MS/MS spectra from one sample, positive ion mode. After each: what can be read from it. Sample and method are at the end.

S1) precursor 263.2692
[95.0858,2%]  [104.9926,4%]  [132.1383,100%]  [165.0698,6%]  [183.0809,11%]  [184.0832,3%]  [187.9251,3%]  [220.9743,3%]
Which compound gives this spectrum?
Ion formula probably C14H35N2O2+. This scan alone may not settle the call. Confidence 0.73. RT = 1717 s.
Peaks:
132.1383 = C7H18NO+

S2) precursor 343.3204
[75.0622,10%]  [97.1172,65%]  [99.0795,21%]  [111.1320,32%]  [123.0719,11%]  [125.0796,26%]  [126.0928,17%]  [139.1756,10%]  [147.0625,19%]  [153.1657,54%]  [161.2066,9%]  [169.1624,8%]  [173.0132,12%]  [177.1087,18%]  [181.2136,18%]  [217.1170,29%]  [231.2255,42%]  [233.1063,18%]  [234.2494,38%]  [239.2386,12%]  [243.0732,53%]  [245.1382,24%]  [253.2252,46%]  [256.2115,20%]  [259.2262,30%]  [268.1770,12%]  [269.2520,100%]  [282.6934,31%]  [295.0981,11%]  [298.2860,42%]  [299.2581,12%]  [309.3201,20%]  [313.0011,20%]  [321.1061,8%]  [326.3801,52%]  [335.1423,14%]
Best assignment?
Ion formula probably C21H43O3+. Some main peaks are unassigned, so the spectrum may be mixed. RT = 1760 s

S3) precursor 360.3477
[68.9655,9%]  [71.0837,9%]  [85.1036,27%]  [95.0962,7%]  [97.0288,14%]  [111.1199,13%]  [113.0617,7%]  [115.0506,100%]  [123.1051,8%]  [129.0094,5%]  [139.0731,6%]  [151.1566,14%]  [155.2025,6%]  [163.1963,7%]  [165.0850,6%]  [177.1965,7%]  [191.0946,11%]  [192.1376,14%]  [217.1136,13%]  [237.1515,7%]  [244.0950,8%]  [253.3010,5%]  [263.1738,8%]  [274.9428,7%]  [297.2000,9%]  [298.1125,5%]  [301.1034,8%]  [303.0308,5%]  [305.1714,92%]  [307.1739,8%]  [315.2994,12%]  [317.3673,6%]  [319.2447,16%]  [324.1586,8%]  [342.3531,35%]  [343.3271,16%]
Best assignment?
Ion formula probably C21H46NO3+. This scan alone may not settle the call. Some main peaks are unassigned, so the spectrum may be mixed. RT = 1726 s

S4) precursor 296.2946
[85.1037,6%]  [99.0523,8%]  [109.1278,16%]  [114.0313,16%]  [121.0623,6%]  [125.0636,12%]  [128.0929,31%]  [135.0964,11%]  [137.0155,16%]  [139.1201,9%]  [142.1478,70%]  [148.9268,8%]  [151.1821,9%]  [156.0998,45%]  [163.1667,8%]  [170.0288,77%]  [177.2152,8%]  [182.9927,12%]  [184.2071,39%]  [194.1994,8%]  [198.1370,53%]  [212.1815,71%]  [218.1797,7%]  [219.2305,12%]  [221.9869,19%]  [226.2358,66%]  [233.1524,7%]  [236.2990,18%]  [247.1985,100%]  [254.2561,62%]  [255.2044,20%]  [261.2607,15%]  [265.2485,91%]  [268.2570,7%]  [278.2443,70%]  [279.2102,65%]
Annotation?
Ion formula C19H38NO+; adduct and structure open. This scan alone may not settle the call. Some main peaks are unassigned, so the spectrum may be mixed. RT = 1697 s

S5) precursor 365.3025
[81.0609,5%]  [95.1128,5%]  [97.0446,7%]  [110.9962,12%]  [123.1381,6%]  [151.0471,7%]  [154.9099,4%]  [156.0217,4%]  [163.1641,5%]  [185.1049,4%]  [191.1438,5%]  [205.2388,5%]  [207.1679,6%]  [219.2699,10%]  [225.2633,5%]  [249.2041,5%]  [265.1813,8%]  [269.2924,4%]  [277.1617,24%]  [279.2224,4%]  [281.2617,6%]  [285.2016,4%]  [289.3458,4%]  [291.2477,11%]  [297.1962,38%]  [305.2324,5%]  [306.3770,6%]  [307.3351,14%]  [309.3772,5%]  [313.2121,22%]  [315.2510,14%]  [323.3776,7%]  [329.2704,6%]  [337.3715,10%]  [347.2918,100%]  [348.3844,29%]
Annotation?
Ion formula probably C21H42NaO3+. This ion alone may not settle the call. RT = 1743 s

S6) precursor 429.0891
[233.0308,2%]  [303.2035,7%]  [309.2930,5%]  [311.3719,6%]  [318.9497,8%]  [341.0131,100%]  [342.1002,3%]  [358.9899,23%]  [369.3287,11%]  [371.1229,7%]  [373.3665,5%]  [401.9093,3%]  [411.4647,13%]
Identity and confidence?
Reads as siloxane background ion. This scan alone may not settle the call. Confidence 0.93. RT = 1724 s

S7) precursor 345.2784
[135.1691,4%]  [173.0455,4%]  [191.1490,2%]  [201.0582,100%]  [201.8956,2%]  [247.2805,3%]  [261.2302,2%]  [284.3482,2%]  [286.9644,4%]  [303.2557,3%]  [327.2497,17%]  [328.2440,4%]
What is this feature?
Ion formula C23H37O2+; adduct and structure open. This scan alone may not settle the call. Some main peaks are unassigned, so the spectrum may be mixed. RT = 1709 s

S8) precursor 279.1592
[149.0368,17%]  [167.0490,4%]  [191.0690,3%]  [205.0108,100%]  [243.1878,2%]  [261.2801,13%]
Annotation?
Ion formula C16H23O4+; adduct and structure open. This scan alone may not settle the call. Some main peaks are unassigned, so the spectrum may be mixed. RT = 1751 s

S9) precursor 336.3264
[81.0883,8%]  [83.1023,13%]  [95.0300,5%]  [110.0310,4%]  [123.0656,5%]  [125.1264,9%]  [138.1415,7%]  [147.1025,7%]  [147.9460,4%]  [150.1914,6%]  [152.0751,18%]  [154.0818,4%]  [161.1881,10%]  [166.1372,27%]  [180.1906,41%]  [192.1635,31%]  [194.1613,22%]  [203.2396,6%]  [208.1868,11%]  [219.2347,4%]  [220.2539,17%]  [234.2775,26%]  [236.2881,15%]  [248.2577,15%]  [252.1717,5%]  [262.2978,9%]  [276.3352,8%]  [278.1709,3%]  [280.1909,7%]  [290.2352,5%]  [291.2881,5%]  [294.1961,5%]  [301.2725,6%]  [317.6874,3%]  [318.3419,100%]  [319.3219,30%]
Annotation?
Ion formula probably C22H42NO+. This scan alone may not settle the call. Some main peaks are unassigned, so the spectrum may be mixed. RT = 1752 s

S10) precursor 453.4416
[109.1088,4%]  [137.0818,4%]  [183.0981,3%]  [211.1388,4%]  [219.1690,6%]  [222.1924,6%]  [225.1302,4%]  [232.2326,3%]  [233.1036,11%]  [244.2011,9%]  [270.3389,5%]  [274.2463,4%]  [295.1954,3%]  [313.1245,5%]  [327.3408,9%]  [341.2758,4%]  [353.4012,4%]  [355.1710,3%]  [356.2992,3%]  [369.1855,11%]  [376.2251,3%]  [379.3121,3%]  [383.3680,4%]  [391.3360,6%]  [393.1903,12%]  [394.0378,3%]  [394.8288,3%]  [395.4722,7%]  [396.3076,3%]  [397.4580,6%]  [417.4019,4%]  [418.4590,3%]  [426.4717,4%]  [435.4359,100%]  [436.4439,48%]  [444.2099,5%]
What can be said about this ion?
Ion formula probably C28H57N2O2+. This scan alone may not settle the call. RT = 1769 s

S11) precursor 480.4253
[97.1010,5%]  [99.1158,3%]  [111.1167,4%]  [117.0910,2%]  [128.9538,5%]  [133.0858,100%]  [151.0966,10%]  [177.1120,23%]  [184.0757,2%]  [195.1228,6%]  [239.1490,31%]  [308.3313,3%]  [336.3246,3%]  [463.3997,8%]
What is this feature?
[M+NH4]+ of C26H54O6; a weak lead is 2-[2-[2-[2-(2-hexadecoxyethoxy)ethoxy]ethoxy]ethoxy]ethanol, CCCCCCCCCCCCCCCCOCCOCCOCCOCCOCCO or something close to it. Confidence 0.52. RT = 1729 s.
Candidates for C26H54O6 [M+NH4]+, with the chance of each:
0.39 2-[2-[2-[2-(2-hexadecoxyethoxy)ethoxy]ethoxy]ethoxy]ethanol, CCCCCCCCCCCCCCCCOCCOCCOCCOCCOCCO
0.61 not listed
Peaks:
463.3997 = C26H55O6+ (loss of NH3)
239.1490 = C10H23O6+
195.1228 = C8H19O5+
151.0966 = C6H15O4+
111.1167 = C8H15+
97.1010 = C7H13+

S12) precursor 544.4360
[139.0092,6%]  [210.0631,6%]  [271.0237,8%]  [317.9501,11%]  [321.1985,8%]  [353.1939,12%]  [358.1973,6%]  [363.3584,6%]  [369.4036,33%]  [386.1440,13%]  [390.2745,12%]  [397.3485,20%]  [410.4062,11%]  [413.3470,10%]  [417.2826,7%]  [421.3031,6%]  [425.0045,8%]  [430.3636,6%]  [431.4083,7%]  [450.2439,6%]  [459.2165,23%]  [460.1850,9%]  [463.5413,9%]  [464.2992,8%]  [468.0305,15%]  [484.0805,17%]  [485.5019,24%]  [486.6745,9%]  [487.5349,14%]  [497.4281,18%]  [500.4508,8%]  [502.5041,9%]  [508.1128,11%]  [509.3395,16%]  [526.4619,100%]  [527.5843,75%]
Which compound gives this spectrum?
Ion formula probably C34H58NO4+. Some main peaks are unassigned, so the spectrum may be mixed. RT = 1744 s

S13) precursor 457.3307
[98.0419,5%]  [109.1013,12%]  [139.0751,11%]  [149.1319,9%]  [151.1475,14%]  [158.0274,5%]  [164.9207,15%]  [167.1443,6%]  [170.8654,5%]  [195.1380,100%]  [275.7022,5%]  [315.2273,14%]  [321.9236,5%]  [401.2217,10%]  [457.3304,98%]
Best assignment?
Formula candidates: C29H45O4+, score 0.65. If right, neutral C29H44O4, [M+H]+. If C29H45O4+: peaks explained: 195.1380 C12H19O2+, 151.1475 C11H19+, 149.1319 C11H17+, 139.0751 C8H11O2+, 109.1013 C8H13+. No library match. RT = 1731 s

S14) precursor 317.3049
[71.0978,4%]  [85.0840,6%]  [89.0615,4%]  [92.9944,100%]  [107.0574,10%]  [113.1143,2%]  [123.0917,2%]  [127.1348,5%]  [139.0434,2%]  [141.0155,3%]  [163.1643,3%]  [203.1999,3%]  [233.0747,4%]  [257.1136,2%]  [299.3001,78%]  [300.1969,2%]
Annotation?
Ion formula C19H41O3+; adduct and structure open. This scan alone may not settle the call. Some main peaks are unassigned, so the spectrum may be mixed. RT = 1706 s

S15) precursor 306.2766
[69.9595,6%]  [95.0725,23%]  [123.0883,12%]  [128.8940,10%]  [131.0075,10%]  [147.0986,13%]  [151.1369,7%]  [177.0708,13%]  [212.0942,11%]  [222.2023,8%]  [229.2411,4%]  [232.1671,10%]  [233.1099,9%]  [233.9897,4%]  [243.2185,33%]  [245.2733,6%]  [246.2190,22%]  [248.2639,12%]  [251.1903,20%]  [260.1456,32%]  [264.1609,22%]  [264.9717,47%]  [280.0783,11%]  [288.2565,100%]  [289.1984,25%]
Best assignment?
Ion formula probably C18H37NNaO+. This ion alone may not settle the call. Some main peaks are unassigned, so the spectrum may be mixed. RT = 1740 s

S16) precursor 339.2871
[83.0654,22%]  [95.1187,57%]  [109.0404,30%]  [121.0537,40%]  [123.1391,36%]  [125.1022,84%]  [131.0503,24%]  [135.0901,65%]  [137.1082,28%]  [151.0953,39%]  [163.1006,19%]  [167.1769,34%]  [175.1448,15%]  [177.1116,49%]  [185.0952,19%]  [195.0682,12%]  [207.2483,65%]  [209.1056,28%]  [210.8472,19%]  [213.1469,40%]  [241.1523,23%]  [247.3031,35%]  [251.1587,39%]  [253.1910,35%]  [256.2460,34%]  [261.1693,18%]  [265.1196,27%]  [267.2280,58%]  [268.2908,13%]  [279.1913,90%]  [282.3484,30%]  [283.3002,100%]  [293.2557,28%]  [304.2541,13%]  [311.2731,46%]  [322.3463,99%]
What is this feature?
Ion formula C19H40NaO3+; adduct and structure open. This ion alone may not settle the call. RT = 1695 s

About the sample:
Organism or sample type: Homo sapiens
MS platform: LTQ Orbitrap Velos
Time: 12 h
Method: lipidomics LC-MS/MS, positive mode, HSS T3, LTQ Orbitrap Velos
Material: primary lung fibroblasts
Treatment: mock infection (no virus)
Dataset: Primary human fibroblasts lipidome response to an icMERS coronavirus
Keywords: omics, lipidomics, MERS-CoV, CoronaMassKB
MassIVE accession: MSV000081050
